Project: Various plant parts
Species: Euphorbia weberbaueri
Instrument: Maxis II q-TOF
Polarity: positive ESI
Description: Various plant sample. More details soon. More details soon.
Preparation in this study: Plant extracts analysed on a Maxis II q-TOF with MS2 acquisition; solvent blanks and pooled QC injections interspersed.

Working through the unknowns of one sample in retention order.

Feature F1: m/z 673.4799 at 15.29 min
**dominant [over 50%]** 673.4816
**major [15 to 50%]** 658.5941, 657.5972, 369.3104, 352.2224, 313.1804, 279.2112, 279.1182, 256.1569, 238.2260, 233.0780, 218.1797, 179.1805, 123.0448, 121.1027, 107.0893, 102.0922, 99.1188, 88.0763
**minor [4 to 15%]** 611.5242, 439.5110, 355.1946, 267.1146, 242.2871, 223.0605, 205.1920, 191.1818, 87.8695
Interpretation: Small ions: 121.1027 C9H13+, 88.0763 C4H10NO+.

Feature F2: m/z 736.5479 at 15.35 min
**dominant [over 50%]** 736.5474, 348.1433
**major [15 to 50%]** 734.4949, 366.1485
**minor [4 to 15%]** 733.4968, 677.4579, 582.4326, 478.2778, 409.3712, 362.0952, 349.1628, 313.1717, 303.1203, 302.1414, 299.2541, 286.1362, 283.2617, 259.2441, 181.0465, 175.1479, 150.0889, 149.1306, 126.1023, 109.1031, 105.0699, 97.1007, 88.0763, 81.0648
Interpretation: Small ions: 97.1007 C7H13+, 88.0763 C4H10NO+.

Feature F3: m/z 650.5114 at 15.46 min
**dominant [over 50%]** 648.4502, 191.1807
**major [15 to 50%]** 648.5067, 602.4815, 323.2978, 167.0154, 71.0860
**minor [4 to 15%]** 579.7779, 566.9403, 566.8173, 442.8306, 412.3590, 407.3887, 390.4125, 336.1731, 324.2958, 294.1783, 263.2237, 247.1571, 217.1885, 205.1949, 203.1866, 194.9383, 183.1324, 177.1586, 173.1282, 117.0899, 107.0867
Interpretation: Small ions: 107.0867 C8H11+, 71.0860 C5H11+.

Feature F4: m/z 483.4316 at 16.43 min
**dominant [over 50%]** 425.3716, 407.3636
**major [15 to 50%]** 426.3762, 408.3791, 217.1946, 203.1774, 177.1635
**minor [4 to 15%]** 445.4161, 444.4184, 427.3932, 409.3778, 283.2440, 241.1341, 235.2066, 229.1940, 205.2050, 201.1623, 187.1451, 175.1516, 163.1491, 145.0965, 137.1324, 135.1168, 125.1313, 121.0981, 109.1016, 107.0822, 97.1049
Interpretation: Small ions: 163.1491 C12H19+, 125.1313 C9H17+, 109.1016 C8H13+.

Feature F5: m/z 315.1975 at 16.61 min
**dominant [over 50%]** 297.1864 [C20H25O2+ (loss of H2O)], 279.1724 [C20H23O+ (loss of 2 H2O)], 241.1631, 187.1154, 173.0965 [C12H13O+], 159.0829
**major [15 to 50%]** 298.1845, 269.1891 [C19H25O+ (loss of CH2O2)], 257.1557 [C17H21O2+ (loss of C3H6O)], 229.1172, 227.1419 [C16H19O+ (loss of C4H8O2)], 226.1350, 215.1438 [C15H19O+], 211.1064, 209.1383, 201.1313, 201.0964, 197.1343 [C15H17+], 191.1418 [C13H19O+], 175.1148, 171.1317, 161.0945 [C11H13O+], 145.1013 [C11H13+], 139.1138, 137.0948 [C9H13O+], 135.1183 [C10H15+], 135.0793 [C9H11O+], 109.0994 [C8H13+]
Interpretation: Ion formula C20H27O3+; adduct and structure open. Estimated probability 0.90.

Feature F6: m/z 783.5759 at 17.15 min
**dominant [over 50%]** 783.5698 [C46H80NaO8+ (precursor)]
**minor [4 to 15%]** 781.6107, 780.5998, 351.1440
**trace [up to 4%]** 747.5786, 682.4765, 603.4875, 602.4946, 601.4897 [C40H66NaO2+], 595.4120 [C32H60NaO8+], 577.4023, 465.2880 [C26H41O7+], 463.2632, 463.2550, 434.3002, 433.3006, 425.3792, 410.3867, 391.2155, 337.0838, 327.2903 [C20H39O3+], 191.1768, 184.0722, 163.1483 [C12H19+], 161.1304, 151.0738, 149.1311, 109.1003
Interpretation: Ion formula probably C46H80NaO8+. Another ion of the same compound would help confirm this. Estimated probability 0.65.

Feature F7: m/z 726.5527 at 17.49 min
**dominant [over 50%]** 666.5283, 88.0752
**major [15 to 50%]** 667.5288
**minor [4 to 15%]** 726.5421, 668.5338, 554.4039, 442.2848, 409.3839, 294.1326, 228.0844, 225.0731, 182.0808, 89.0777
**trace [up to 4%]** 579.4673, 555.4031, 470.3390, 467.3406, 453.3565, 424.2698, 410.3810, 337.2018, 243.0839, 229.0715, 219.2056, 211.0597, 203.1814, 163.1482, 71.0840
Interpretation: Losses from the precursor: C2H4O2 to 666.5283. Small ions: 88.0752 C4H10NO+.

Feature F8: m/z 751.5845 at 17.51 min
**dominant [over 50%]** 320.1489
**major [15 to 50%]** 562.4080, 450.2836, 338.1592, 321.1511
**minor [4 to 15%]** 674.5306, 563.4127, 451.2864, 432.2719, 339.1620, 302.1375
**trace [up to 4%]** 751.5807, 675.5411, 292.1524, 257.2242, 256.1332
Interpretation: Ion formula probably C48H79O6+. Another ion of the same compound would help confirm this. Much of the strong signal is not assigned to this ion.

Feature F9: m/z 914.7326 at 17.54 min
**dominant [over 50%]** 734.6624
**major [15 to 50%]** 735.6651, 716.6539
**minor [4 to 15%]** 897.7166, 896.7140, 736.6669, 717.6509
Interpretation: Losses from the precursor: H2O to 896.7140, C6H12O6 to 734.6624.

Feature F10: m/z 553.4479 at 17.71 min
**dominant [over 50%]** 199.0601 [C9H11O5+], 181.0495 [C9H9O4+]
**minor [4 to 15%]** 311.1836 [C17H27O5+], 200.0637, 182.0535, 153.0553 [C8H9O3+], 137.0609 [C8H9O2+], 109.0639 [C7H9O+]
**trace [up to 4%]** 113.1318
Interpretation: Likely formula C33H60O6 ([M+H]+, ion C33H61O6+). A better scan would help confirm this. Estimated probability 0.84.
Chance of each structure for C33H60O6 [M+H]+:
tris(2-ethylhexyl) cyclohexane-1,2,4-tricarboxylate, CCCCC(CC)COC(=O)C1CCC(C(=O)OCC(CC)CCCC)C(C(=O)OCC(CC)CCCC)C1: 0.15
tris(2-ethylhexyl) cyclohexane-1,2,3-tricarboxylate, CCCCC(CC)COC(=O)C1CCCC(C(=O)OCC(CC)CCCC)C1C(=O)OCC(CC)CCCC: 0.11
trioctyl cyclohexane-1,3,5-tricarboxylate, CCCCCCCCOC(=O)C1CC(C(=O)OCCCCCCCC)CC(C(=O)OCCCCCCCC)C1: 0.05
tris(2-ethylhexyl) cyclohexane-1,3,5-tricarboxylate, CCCCC(CC)COC(=O)C1CC(C(=O)OCC(CC)CCCC)CC(C(=O)OCC(CC)CCCC)C1: 0.03
tris(6-methylheptyl) cyclohexane-1,3,5-tricarboxylate, CC(C)CCCCCOC(=O)C1CC(C(=O)OCCCCCC(C)C)CC(C(=O)OCCCCCC(C)C)C1: 0.03
other: 0.63

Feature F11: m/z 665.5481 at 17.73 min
**dominant [over 50%]** 294.1328 [C15H20NO5+], 276.1228 [C15H18NO4+]
**major [15 to 50%]** 406.2576, 277.1252, 204.1382 [C13H18NO+]
**minor [4 to 15%]** 295.1355, 121.0645 [C8H9O+]
**trace [up to 4%]** 518.3817, 407.2600, 250.1443, 205.1418, 202.1241, 177.1287, 174.1272
Interpretation: Ion formula probably C39H73N2O6+. Estimated probability 0.51.

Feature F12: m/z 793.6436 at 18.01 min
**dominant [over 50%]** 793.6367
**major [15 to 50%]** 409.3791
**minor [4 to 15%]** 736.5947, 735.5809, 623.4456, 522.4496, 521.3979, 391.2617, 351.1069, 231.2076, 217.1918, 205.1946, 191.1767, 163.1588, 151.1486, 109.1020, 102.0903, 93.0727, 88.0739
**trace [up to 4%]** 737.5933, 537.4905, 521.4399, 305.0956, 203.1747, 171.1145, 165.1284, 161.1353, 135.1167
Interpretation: Small ions: 151.1486 C11H19+, 109.1020 C8H13+, 88.0739 C4H10NO+.

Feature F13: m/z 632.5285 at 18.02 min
**dominant [over 50%]** 337.2709 [C21H37O3+], 335.2567 [C21H35O3+]
**major [15 to 50%]** 615.4944 [C39H67O5+ (loss of NH3)], 597.4802 [C39H65O4+ (loss of H2O + NH3)], 338.2762, 336.2645, 261.2186 [C18H29O+]
**minor [4 to 15%]** 616.5031, 598.4868 [C38H64NO4+ (loss of CH6O)], 423.3957 [C31H51+], 339.2905 [C21H39O3+], 333.2454, 313.2786, 245.2263 [C18H29+], 243.2106 [C18H27+], 233.2279 [C17H29+], 219.2079 [C16H27+], 187.1517, 177.1660, 163.1483 [C12H19+], 161.1317 [C12H17+], 149.1309 [C11H17+], 147.1212, 135.1191, 133.0989, 123.1164 [C9H15+], 121.0997 [C9H13+], 109.1011 [C8H13+]
Interpretation: Likely formula C39H66O5 ([M+NH4]+, ion C39H70NO5+). Likely class: Glycerolipids. Estimated probability 0.87.

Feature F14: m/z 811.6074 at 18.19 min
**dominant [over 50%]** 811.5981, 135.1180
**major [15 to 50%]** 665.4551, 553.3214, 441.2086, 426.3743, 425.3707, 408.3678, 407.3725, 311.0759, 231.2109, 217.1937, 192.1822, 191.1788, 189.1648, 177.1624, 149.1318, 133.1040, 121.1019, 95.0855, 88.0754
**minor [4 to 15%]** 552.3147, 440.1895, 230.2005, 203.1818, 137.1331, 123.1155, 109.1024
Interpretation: Small ions: 137.1331 C10H17+, 135.1180 C10H15+, 121.1019 C9H13+, 109.1024 C8H13+, 88.0754 C4H10NO+.

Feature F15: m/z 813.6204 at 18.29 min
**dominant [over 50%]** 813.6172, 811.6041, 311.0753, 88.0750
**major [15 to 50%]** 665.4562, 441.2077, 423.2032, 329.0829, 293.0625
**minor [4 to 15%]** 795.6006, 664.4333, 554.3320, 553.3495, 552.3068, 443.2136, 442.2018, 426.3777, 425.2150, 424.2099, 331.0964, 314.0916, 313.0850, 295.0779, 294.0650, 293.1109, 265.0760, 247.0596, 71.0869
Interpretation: Small ions: 88.0750 C4H10NO+, 71.0869 C5H11+.

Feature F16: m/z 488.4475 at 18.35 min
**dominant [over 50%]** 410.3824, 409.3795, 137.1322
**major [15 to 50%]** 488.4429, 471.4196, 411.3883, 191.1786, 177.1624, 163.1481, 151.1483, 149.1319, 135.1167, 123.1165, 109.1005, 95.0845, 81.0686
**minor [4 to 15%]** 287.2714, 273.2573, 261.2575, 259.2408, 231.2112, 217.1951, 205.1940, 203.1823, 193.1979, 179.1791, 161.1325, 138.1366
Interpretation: Losses from the precursor: NH3 to 471.4196. Small ions: 151.1483 C11H19+.

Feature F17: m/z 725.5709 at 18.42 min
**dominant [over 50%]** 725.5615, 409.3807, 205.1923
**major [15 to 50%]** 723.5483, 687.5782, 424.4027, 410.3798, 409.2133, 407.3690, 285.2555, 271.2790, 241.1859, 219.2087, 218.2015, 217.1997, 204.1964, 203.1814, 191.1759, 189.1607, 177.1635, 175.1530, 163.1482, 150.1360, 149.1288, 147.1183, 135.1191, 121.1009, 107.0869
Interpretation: Small ions: 107.0869 C8H11+.

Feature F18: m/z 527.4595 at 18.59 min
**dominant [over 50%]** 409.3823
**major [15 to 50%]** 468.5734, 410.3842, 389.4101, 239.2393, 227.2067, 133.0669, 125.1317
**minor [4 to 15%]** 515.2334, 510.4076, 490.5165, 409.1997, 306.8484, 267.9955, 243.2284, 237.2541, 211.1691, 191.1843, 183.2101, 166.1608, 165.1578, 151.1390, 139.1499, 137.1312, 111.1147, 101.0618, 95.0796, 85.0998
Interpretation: Ion formula probably C34H59N2O2+. Another ion of the same compound would help confirm this.

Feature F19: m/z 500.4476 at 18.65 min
**dominant [over 50%]** 423.3997 [C31H51+ (loss of C2H7NO2)], 377.3760 [C26H49O+]
**major [15 to 50%]** 500.4447 [C33H58NO2+ (precursor)], 424.4044, 422.4087, 378.3840, 217.1943 [C16H25+], 205.1940 [C15H25+], 203.1799 [C15H23+], 111.1170 [C8H15+], 109.1016 [C8H13+], 81.0692 [C6H9+]
**minor [4 to 15%]** 483.4193 [C33H55O2+ (loss of NH3)], 425.4035, 421.3978, 273.2589 [C20H33+], 245.2196, 231.2131, 191.1818, 177.1620 [C13H21+], 161.1331 [C12H17+], 151.1499, 149.1343, 137.1310 [C10H17+], 135.1158 [C10H15+], 123.1164 [C9H15+], 97.1003 [C7H13+], 95.0843 [C7H11+]
Interpretation: Likely formula C33H54O2 ([M+NH4]+, ion C33H58NO2+). Estimated probability 0.88.
